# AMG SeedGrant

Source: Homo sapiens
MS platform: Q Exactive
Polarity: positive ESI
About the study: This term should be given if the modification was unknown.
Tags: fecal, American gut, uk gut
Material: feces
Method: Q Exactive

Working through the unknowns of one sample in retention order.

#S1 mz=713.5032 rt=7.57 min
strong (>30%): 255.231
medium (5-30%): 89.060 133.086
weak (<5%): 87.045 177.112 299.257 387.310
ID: By mass alone: 89.060 C4H9O2+.

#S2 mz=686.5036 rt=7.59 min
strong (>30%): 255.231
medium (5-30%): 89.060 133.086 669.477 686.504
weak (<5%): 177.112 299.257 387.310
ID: By mass alone: 89.060 C4H9O2+.

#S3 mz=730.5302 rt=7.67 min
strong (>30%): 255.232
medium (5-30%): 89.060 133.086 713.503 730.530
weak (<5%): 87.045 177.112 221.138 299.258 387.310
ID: By mass alone: 89.060 C4H9O2+.

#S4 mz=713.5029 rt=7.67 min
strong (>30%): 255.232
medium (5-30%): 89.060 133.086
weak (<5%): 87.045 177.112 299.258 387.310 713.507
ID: By mass alone: 89.060 C4H9O2+.

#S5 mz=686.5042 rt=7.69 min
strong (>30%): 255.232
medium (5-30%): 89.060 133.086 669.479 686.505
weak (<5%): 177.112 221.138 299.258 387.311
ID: By mass alone: 89.060 C4H9O2+.

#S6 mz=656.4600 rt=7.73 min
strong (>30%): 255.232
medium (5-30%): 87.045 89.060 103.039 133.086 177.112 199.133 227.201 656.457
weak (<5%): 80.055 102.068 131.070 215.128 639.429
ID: By mass alone: 103.039 C4H7O3+, 89.060 C4H9O2+, 87.045 C4H7O2+. Possible markers: 89.060 (polyethylene glycol unit).

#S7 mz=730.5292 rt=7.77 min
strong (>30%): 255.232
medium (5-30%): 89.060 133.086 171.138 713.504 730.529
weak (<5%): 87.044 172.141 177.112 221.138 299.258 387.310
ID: By mass alone: 89.060 C4H9O2+.

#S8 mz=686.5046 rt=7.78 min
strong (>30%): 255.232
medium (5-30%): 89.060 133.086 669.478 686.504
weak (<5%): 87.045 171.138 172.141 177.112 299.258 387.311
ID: By mass alone: 89.060 C4H9O2+.

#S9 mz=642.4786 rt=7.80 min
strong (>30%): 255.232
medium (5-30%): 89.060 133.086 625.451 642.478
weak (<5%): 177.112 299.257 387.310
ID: By mass alone: 89.060 C4H9O2+.

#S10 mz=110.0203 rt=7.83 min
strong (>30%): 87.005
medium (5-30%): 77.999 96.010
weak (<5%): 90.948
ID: Probably not a sample metabolite as such: magnesium adduct ion, MgC2H4N3O+. (p = 0.92)

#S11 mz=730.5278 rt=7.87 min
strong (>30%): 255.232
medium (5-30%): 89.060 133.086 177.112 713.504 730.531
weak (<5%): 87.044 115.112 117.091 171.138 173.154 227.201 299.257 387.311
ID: By mass alone: 89.060 C4H9O2+. Possible markers: 89.060 (polyethylene glycol unit).

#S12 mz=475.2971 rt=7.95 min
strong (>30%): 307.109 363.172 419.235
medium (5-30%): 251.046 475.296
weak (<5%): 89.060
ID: No confident match or formula.

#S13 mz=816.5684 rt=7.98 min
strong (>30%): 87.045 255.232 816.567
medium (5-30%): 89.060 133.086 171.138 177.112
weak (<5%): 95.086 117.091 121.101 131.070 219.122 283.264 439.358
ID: By mass alone: 89.060 C4H9O2+, 87.045 C4H7O2+. Possible markers: 89.060 (polyethylene glycol unit).

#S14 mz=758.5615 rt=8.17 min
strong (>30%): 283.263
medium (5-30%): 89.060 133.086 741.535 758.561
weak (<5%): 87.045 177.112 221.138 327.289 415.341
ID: By mass alone: 89.060 C4H9O2+.

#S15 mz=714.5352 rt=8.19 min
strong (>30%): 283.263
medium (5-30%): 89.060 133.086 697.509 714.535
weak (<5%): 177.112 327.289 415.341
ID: By mass alone: 89.060 C4H9O2+.

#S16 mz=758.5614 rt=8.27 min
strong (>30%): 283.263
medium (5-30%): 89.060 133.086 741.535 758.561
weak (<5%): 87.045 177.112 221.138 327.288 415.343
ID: By mass alone: 89.060 C4H9O2+.

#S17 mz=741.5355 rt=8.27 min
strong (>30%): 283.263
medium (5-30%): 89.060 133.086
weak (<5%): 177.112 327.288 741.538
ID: By mass alone: 89.060 C4H9O2+.

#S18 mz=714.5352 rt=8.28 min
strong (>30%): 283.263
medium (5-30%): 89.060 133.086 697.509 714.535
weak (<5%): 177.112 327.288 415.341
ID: By mass alone: 89.060 C4H9O2+.

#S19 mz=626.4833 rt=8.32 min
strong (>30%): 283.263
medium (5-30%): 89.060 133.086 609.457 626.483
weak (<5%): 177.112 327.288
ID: By mass alone: 89.060 C4H9O2+.

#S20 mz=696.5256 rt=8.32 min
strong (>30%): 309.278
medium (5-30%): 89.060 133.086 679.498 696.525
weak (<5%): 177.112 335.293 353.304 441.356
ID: By mass alone: 89.060 C4H9O2+.

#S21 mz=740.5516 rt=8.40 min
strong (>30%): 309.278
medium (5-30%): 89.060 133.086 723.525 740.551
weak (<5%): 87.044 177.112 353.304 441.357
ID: By mass alone: 89.060 C4H9O2+.

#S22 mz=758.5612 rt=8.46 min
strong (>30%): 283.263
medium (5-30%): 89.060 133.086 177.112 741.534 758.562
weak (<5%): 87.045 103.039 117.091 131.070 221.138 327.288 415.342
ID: By mass alone: 89.060 C4H9O2+.

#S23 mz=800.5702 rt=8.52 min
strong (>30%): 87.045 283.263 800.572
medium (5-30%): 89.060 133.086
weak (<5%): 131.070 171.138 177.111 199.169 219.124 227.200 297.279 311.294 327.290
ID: By mass alone: 89.060 C4H9O2+, 87.045 C4H7O2+.

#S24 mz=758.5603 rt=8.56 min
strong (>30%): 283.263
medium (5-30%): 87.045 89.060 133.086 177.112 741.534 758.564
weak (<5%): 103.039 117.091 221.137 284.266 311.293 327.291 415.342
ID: By mass alone: 89.060 C4H9O2+, 87.045 C4H7O2+. Possible markers: 89.060 (polyethylene glycol unit).

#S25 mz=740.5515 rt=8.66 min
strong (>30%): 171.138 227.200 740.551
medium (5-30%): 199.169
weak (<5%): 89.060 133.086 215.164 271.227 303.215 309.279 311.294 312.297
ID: Not annotated.

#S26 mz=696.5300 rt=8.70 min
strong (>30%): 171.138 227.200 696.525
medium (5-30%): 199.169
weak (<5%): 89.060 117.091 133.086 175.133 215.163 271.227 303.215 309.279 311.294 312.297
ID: No annotation.

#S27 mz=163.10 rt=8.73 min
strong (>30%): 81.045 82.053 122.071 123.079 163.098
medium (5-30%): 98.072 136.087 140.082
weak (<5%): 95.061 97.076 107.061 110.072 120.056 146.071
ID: Possibly a dimer of the ion at 82.053. By mass alone: 81.045 C4H5N2+.

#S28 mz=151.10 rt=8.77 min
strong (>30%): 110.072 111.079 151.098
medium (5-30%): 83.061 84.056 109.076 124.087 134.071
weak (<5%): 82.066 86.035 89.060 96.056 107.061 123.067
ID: By mass alone: 109.076 C6H9N2+, 83.061 C4H7N2+.

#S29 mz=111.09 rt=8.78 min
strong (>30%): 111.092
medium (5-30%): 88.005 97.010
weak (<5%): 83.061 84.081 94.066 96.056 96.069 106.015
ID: Unassigned.
